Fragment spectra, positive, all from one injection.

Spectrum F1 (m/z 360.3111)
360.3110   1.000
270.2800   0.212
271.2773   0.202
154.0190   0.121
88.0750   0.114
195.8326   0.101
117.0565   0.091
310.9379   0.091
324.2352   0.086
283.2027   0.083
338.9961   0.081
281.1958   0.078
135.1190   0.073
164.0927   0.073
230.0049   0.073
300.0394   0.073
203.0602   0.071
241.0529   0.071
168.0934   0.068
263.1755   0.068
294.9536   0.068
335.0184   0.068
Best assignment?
Best ion formula, uncertain: C20H42NO4+. Observed at 3.0 min.

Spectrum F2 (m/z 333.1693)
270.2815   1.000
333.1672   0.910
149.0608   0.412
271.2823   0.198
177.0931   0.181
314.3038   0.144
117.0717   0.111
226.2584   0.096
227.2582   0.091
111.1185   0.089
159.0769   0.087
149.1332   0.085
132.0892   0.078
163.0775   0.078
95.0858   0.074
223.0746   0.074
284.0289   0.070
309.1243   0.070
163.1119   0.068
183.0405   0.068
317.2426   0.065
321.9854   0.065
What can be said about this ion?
By mass alone: 149.1332 C11H17+, 95.0858 C7H11+. No confident formula. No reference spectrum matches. Observed at 3.1 min.

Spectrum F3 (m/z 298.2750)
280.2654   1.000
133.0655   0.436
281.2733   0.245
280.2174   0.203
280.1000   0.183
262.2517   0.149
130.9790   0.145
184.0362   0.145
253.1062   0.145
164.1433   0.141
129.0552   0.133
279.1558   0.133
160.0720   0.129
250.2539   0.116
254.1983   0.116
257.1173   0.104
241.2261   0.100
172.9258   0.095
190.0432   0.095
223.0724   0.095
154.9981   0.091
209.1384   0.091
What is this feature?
Ion formula C18H36NO2+; adduct and structure open. Observed at 3.2 min.

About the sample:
Sample origin: Mus musculus
Mass spectrometer: maXis
Preparation in this study: Tissue and biofluid extracts analysed by LC-MS/MS on a Bruker maXis qTOF; dilution series and pooled mixes included as quality controls.
Material: brain
Treatment: saline, no Streptococcus
Dataset: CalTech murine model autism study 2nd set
